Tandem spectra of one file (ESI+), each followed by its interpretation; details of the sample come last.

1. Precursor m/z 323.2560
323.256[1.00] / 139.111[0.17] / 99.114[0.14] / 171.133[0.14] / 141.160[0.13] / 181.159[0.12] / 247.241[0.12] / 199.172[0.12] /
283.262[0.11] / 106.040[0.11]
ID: Best ion formula, uncertain: C20H35O3+. This scan alone may not settle the call. Retention time: 327 s.

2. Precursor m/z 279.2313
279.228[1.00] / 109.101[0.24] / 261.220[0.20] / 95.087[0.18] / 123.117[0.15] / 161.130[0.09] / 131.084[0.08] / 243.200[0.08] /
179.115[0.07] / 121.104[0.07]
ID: Precursor loses H2O to 261.220. Fragments with one fitting formula: 123.117 C9H15+, 109.101 C8H13+. No confident formula. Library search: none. Retention time: 315 s.

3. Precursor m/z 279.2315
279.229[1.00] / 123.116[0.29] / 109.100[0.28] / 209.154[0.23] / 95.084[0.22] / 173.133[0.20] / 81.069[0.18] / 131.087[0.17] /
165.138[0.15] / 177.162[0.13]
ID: Composition C18H31O2+; not identified further. Retention time: 283 s.

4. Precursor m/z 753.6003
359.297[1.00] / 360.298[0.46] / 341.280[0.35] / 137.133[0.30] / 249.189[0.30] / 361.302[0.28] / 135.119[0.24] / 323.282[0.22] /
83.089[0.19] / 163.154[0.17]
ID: Composition C48H81O6+; not identified further. This scan alone may not settle the call. Much of the strong signal is not assigned to this ion. Retention time: 312 s.

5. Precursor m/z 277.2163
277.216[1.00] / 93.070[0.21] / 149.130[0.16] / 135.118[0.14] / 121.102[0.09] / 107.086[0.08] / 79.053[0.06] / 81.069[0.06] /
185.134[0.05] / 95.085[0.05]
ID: Composition C18H29O2+; not identified further. This scan alone may not settle the call. Retention time: 262 s.

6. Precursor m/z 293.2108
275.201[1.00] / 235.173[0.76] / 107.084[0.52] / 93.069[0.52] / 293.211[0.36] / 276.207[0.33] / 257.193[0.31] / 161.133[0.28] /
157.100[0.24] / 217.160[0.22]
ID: Composition C18H29O3+; not identified further. Retention time: 271 s.

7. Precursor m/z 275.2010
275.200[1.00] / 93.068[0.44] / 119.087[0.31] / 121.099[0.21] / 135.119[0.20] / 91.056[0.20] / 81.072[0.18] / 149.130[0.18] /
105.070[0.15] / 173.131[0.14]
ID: Composition C18H27O2+; not identified further. This scan alone may not settle the call. Much of the strong signal is not assigned to this ion. Retention time: 272 s.

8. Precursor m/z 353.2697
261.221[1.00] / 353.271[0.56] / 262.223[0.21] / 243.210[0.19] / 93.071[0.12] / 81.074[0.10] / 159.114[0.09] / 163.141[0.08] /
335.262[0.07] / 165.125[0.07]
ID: Ranked ion formulas (unconfirmed): C21H37O4+ (score 0.87, explains 42%); C22H33N4+ (score 0.10, explains 46%). The first would be C21H36O4 as [M+H]+. Under C21H37O4+: fragment formulas: 261.221 C18H29O+, 243.210 C18H27+. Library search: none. Retention time: 330 s.

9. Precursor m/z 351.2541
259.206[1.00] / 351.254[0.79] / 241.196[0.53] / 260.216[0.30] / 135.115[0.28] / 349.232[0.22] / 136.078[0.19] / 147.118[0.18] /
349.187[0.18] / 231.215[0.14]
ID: Best ion formula, uncertain: C21H35O4+. Retention time: 243 s.

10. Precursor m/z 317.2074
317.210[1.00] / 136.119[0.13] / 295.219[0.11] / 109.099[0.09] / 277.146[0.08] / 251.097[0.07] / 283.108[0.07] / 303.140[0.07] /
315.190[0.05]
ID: Composition C18H30NaO3+; not identified further. Another ion of the same compound would help confirm this. Retention time: 292 s.

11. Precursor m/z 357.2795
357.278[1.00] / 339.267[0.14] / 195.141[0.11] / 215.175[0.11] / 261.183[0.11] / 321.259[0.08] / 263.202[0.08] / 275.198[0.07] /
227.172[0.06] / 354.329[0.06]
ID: Composition C24H37O2+; not identified further. Retention time: 344 s.

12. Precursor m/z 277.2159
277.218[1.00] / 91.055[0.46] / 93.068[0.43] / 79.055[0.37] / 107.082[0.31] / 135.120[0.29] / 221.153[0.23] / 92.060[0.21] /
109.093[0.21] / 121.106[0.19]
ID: Precursor loses C4H8 to 221.153. Fragments with one fitting formula: 91.055 C7H7+, 79.055 C6H7+. Often a marker: 91.055 (benzyl or tropylium); isomers are possible. No confident formula. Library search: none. Retention time: 264 s.

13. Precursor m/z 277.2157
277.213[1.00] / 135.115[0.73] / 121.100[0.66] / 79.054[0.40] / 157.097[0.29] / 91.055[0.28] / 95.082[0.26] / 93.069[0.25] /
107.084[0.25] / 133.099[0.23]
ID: Composition C18H29O2+; not identified further. Retention time: 291 s.

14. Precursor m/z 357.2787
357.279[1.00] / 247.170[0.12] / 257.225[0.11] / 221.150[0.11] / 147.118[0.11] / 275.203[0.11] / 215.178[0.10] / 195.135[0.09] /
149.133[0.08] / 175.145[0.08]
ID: Composition C24H37O2+; not identified further. Retention time: 247 s.

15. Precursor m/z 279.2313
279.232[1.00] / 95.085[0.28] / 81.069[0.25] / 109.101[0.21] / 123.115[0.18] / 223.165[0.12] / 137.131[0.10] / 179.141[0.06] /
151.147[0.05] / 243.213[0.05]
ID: Composition C18H31O2+; not identified further. This scan alone may not settle the call. Retention time: 359 s.
Fragment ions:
m/z 81.069 C6H9+
m/z 95.085 C7H11+
m/z 109.101 C8H13+
m/z 151.147 C11H19+
m/z 279.232 precursor

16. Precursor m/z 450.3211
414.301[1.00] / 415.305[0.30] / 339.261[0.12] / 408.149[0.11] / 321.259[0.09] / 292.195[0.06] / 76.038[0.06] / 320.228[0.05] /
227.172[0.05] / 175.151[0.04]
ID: Tentatively glycodeoxycholic acid, CC(CCC(=O)NCC(=O)O)C1CCC2C3CCC4CC(O)CCC4(C)C3CC(O)C12C (C26H43NO5, [M+H]+). Likely class: Steroids and steroid derivatives. Retention time: 218 s.
Candidates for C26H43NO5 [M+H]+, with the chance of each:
glycodeoxycholic acid, CC(CCC(=O)NCC(=O)O)C1CCC2C3CCC4CC(O)CCC4(C)C3CC(O)C12C, p=0.58
Glycohyodeoxycholic acid, CC(CCC(=O)NCC(=O)O)C1CCC2C3CC(O)C4CC(O)CCC4(C)C3CCC12C, p=0.04
something else, p=0.38
Fragment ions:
m/z 321.259 C24H33+
m/z 414.301 C26H40NO3+ (2 H2O lost)

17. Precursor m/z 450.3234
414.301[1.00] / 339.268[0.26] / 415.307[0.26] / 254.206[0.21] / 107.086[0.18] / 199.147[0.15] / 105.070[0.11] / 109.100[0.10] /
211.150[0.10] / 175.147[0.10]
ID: Tentatively Glycoursodeoxycholic acid, CC(CCC(=O)NCC(=O)O)C1CCC2C3C(O)CC4CC(O)CCC4(C)C3CCC12C (C26H43NO5, [M+H]+). Likely class: Steroids and steroid derivatives. Retention time: 213 s.
Candidates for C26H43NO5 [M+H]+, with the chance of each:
Glycoursodeoxycholic acid, CC(CCC(=O)NCC(=O)O)C1CCC2C3C(O)CC4CC(O)CCC4(C)C3CCC12C, p=0.69
glycodeoxycholic acid, CC(CCC(=O)NCC(=O)O)C1CCC2C3CCC4CC(O)CCC4(C)C3CC(O)C12C, p=0.04
something else, p=0.27
Fragment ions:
m/z 105.070 C8H9+
m/z 107.086 C8H11+
m/z 109.100 C8H13+
m/z 175.147 C13H19+
m/z 199.147 C15H19+
m/z 339.268 C24H35O+
m/z 414.301 C26H40NO3+ (2 H2O lost)
m/z 415.307 C26H41NO3+•

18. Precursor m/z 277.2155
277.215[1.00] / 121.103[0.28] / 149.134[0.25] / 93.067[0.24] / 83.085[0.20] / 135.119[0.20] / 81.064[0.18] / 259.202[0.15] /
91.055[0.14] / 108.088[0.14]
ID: Composition C18H29O2+; not identified further. Retention time: 260 s.

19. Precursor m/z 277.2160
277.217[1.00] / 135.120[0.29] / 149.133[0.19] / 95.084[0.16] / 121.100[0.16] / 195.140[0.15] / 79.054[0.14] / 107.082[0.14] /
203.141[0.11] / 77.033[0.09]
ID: Composition C18H29O2+; not identified further. Retention time: 262 s.

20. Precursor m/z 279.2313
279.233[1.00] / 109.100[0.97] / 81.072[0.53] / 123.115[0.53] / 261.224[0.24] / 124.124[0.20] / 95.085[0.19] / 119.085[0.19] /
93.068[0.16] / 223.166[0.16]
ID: Composition C18H31O2+; not identified further. This scan alone may not settle the call. Much of the strong signal is not assigned to this ion. Retention time: 282 s.

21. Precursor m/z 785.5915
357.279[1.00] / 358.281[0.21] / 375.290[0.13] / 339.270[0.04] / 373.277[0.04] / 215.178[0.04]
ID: Composition C48H81O8+; not identified further. This scan alone may not settle the call. Retention time: 253 s.
Fragment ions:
m/z 215.178 C16H23+
m/z 357.279 C24H37O2+
m/z 375.290 C24H39O3+

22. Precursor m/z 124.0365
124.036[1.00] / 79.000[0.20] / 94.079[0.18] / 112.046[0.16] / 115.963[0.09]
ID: Best ion formula, uncertain: C4H7NNaO2+. This scan alone may not settle the call. Retention time: 424 s.

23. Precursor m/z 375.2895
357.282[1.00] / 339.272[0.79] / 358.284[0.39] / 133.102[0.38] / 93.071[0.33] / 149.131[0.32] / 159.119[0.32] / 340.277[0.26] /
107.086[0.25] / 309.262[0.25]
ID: Composition C24H39O3+; not identified further. Possibly formed in the source. Retention time: 231 s.

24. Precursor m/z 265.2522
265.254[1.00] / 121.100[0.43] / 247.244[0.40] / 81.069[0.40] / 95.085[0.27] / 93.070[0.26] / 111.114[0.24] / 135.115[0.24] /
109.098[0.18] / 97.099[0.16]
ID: Fragments with one fitting formula: 93.070 C7H9+, 81.069 C6H9+. No confident formula. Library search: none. Retention time: 325 s.

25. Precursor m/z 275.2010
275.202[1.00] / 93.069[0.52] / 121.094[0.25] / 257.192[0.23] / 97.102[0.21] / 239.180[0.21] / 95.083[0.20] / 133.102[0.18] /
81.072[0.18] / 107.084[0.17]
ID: Precursor loses 2 H2O to 239.180. Fragments with one fitting formula: 133.102 C10H13+, 97.102 C7H13+. No confident formula. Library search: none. Retention time: 273 s.

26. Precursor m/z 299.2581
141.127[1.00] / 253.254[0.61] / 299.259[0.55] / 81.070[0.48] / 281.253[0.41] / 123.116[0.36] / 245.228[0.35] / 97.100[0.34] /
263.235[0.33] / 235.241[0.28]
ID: Composition C18H35O3+; not identified further. This scan alone may not settle the call. Retention time: 338 s.

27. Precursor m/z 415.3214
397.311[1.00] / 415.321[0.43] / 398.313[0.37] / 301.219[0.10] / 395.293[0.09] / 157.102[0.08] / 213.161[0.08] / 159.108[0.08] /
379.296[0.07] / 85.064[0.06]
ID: Ion C27H43O3+, likely [M+H]+ of C27H42O3; structure open. Retention time: 257 s.
Fragment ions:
m/z 85.064 C5H9O+
m/z 397.311 C27H41O2+ (H2O lost)
m/z 415.321 precursor

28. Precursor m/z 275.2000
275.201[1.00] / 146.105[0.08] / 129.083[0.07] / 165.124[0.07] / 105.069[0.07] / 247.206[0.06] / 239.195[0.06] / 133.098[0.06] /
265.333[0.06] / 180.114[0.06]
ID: Composition C18H27O2+; not identified further. This scan alone may not settle the call. Retention time: 275 s.

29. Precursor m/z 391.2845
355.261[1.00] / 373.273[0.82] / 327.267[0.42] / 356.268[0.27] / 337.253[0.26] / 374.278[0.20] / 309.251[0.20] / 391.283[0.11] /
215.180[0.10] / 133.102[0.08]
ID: Tentatively 12-Ketolithocholic acid, CC(CCC(=O)O)C1CCC2C3CCC4CC(O)CCC4(C)C3CC(=O)C12C or a related isomer (C24H38O4, [M+H]+). Likely class: Steroids and steroid derivatives. Retention time: 222 s.
Candidates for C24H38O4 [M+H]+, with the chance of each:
12-Ketolithocholic acid, CC(CCC(=O)O)C1CCC2C3CCC4CC(O)CCC4(C)C3CC(=O)C12C, p=0.23
3beta-Hydroxy-11-oxo-5beta-cholan-24-oic Acid, CC(CCC(=O)O)C1CCC2C3CCC4CC(O)CCC4(C)C3C(=O)CC12C, p=0.08
3a,7k-chenodeoxy-cholic-acid, CC(CCC(=O)O)C1CCC2C3C(=O)CC4CC(O)CCC4(C)C3CCC12C, p=0.05
something else, p=0.64
Fragment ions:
m/z 133.102 C10H13+
m/z 215.180 C16H23+
m/z 327.267 C23H35O+ (CH2O2 + H2O lost)
m/z 337.253 C24H33O+ (3 H2O lost)
m/z 355.261 C24H35O2+ (2 H2O lost)
m/z 373.273 C24H37O3+ (H2O lost)
m/z 391.283 precursor

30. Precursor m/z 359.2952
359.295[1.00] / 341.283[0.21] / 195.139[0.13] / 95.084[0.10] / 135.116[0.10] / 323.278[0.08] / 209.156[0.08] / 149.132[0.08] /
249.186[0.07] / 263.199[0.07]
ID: Tentatively Lithocholic acid, CC(CCC(=O)O)C1CCC2C3CCC4CC(O)CCC4(C)C3CCC12C or a related isomer (C24H40O3, [M+H-H2O]+). Retention time: 312 s.
Fragment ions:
m/z 135.116 C10H15+
m/z 149.132 C11H17+
m/z 195.139 C12H19O2+
m/z 263.199 C17H27O2+ (C7H12 lost)
m/z 341.283 C24H37O+ (H2O lost)
m/z 359.295 precursor
